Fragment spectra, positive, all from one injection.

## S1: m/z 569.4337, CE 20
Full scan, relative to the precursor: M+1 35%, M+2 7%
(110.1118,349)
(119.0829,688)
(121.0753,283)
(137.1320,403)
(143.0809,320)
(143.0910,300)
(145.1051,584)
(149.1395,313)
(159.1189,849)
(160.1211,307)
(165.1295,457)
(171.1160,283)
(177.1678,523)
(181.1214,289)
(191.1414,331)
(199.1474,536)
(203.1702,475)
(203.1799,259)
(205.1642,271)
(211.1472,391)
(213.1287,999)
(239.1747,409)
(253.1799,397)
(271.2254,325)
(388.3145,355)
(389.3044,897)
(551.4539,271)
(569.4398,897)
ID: Best ion formula, uncertain: C40H57O2+. This spectrum alone may not be enough to confirm it. Some main peaks are unassigned, so the spectrum may be mixed. RT 6.3 min.

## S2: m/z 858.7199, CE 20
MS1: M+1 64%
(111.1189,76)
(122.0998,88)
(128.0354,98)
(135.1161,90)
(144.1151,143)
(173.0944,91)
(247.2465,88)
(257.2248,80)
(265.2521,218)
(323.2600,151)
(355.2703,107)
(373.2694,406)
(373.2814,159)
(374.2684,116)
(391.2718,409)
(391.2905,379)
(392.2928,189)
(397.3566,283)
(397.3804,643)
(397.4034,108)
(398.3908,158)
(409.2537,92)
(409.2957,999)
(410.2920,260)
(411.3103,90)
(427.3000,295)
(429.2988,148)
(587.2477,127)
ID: Best ion formula, uncertain: C53H96NO7+. Estimated probability 0.65. RT 6.3 min.
Annotated peaks: m/z 135.1161 C10H15+; m/z 173.0944 C12H13O+; m/z 257.2248 C19H29+; m/z 265.2521 C18H33O+; m/z 323.2600 C20H35O3+; m/z 374.2684 C23H36NO3+; m/z 397.3804 C29H49+; m/z 397.4034 C26H53O2+; m/z 409.2537 C30H33O+; m/z 409.2957 C24H41O5+; m/z 410.2920 C23H40NO5+; m/z 411.3103 C24H43O5+; m/z 427.3000 C31H39O+; m/z 429.2988 C27H41O4+

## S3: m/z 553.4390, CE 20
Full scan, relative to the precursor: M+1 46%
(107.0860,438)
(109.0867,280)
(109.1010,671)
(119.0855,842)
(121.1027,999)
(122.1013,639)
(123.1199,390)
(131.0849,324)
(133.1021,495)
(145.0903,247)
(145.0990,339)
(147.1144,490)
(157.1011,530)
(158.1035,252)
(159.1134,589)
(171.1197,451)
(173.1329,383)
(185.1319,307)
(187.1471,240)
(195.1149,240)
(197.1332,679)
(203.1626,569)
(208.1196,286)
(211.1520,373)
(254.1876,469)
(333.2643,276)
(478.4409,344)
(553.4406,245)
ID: Best ion formula, uncertain: C40H57O+. Some main peaks are unassigned, so the spectrum may be mixed. RT 6.5 min.

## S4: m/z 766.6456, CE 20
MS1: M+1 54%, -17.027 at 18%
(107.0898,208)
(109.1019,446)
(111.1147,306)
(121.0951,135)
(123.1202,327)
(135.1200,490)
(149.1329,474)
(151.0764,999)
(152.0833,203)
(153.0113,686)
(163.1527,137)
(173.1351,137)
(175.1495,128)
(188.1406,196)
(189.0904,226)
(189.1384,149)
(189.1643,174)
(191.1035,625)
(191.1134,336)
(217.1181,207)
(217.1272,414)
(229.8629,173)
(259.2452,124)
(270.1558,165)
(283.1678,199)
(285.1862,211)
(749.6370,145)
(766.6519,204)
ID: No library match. No confident formula. Small ions: 149.1329 C11H17+, 109.1019 C8H13+. RT 7.1 min.

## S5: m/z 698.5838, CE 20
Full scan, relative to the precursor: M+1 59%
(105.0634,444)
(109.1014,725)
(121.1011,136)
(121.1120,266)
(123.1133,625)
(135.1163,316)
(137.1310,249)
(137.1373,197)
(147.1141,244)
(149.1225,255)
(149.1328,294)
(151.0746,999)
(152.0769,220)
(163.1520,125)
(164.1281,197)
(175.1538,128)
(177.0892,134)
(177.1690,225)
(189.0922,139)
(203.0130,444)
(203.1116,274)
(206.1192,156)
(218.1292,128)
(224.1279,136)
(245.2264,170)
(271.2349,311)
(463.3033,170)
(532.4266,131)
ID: Best ion formula, uncertain: C48H76NO2+. Some main peaks are unassigned, so the spectrum may be mixed. RT 7.2 min.

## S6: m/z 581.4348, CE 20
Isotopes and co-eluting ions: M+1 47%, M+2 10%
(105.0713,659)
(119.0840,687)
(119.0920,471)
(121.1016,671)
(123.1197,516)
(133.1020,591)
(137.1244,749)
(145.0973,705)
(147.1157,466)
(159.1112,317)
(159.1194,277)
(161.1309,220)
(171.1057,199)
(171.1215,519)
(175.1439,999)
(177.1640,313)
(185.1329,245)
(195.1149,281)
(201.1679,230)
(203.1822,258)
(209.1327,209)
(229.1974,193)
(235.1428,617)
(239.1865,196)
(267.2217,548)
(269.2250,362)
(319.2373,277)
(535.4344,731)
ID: Best ion formula, uncertain: C41H57O2+. This scan alone may not settle the call. Some main peaks are unassigned, so the spectrum may be mixed. RT 7.6 min.

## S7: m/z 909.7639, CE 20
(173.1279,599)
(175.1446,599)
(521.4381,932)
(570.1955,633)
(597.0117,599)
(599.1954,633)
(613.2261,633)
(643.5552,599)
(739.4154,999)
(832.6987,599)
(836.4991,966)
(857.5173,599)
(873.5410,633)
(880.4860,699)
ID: Best ion formula, uncertain: C57H101N2O6+. Another ion of the same compound would help confirm this. RT 7.7 min.

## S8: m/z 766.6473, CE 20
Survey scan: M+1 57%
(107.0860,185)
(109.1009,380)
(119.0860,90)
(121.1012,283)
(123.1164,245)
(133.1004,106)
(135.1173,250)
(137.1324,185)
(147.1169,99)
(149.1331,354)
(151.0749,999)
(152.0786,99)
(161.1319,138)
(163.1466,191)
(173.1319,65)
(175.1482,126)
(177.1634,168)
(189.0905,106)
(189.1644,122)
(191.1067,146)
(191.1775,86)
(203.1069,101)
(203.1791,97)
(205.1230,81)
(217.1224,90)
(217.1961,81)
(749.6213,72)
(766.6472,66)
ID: Likely formula C53H80O2 ([M+NH4]+, ion C53H84NO2+). Estimated probability 0.85. RT 7.9 min.
Ranked candidates for C53H80O2 [M+NH4]+: Plastoquinone, CC(C)=CCCC(C)=CCCC(C)=CCCC(C)=CCCC(C)=CCCC(C)=CCCC(C)=CCCC(C)=CCCC(C)=CCC1=CC(=O)C(C)=C(C)C1=O, p=0.46; CC(C)=CCCC(C)=CCCC(C)=CCCC(C)=CCCC(C)=CCCC=C(C)CCC(C)=CCCC(C)=CCCC(C)=CCC1=CC(=O)C(C)=C(C)C1=O, p=0.04; something else, p=0.50
Annotated peaks: m/z 107.0860 C8H11+; m/z 109.1009 C8H13+; m/z 119.0860 C9H11+; m/z 123.1164 C9H15+; m/z 133.1004 C10H13+; m/z 135.1173 C10H15+; m/z 137.1324 C10H17+; m/z 147.1169 C11H15+; m/z 149.1331 C11H17+; m/z 151.0749 C9H11O2+; m/z 161.1319 C12H17+; m/z 163.1466 C12H19+; m/z 173.1319 C13H17+; m/z 175.1482 C13H19+; m/z 177.1634 C13H21+; m/z 189.0905 C12H13O2+; m/z 189.1644 C14H21+; m/z 191.1067 C12H15O2+; m/z 191.1775 C14H23+; m/z 203.1069 C13H15O2+; m/z 203.1791 C15H23+; m/z 205.1230 C13H17O2+; m/z 217.1224 C14H17O2+; m/z 217.1961 C16H25+; m/z 749.6213 C53H81O2+ (NH3 lost); m/z 766.6472 precursor

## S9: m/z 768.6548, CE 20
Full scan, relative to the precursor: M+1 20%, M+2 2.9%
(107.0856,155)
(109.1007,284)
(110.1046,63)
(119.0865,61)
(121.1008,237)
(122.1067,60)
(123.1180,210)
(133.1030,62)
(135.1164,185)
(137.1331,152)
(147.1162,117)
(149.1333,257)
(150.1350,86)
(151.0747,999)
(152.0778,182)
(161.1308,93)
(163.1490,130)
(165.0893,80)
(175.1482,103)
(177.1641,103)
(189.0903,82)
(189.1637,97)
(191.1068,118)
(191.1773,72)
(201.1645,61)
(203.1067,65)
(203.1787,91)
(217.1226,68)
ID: Likely formula C53H82O2 ([M+NH4]+, ion C53H86NO2+). This scan alone may not settle the call. Estimated probability 0.84. RT 7.9 min.
Ranked candidates for C53H82O2 [M+NH4]+: plastochromanol 8, CC(C)=CCCC(C)=CCCC(C)=CCCC(C)=CCCC(C)=CCCC(C)=CCCC(C)=CCCC(C)=CCCC1(C)CCc2cc(O)c(C)c(C)c2O1, p=0.23; plastoquinol-9, CC(C)=CCCC(C)=CCCC(C)=CCCC(C)=CCCC(C)=CCCC(C)=CCCC(C)=CCCC(C)=CCCC(C)=CCc1cc(O)c(C)c(C)c1O, p=0.10; something else, p=0.67
Annotated peaks: m/z 107.0856 C8H11+; m/z 109.1007 C8H13+; m/z 119.0865 C9H11+; m/z 123.1180 C9H15+; m/z 133.1030 C10H13+; m/z 135.1164 C10H15+; m/z 137.1331 C10H17+; m/z 147.1162 C11H15+; m/z 149.1333 C11H17+; m/z 151.0747 C9H11O2+; m/z 161.1308 C12H17+; m/z 163.1490 C12H19+; m/z 165.0893 C10H13O2+; m/z 175.1482 C13H19+; m/z 177.1641 C13H21+; m/z 189.0903 C12H13O2+; m/z 189.1637 C14H21+; m/z 191.1068 C12H15O2+; m/z 191.1773 C14H23+; m/z 201.1645 C15H21+; m/z 203.1067 C13H15O2+; m/z 203.1787 C15H23+; m/z 217.1226 C14H17O2+

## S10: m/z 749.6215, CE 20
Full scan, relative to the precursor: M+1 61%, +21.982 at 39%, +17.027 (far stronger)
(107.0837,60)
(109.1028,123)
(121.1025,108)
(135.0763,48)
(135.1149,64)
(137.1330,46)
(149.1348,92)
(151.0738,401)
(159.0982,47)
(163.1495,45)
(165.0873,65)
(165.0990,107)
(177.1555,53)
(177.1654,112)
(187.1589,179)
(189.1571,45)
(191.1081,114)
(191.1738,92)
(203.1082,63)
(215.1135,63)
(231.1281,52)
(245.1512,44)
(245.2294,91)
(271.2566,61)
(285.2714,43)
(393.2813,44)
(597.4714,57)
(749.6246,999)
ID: Best ion formula, uncertain: C53H81O2+. This scan alone may not settle the call. RT 7.9 min.

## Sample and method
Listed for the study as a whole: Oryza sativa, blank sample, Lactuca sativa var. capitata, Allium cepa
Acquired on: Waters Xevo G2 Q-Tof
Sample metadata: tissue: leaf, stem; growth med: soil (promix and vermiculite); organism: Cucumis melo var. makuwa
Title: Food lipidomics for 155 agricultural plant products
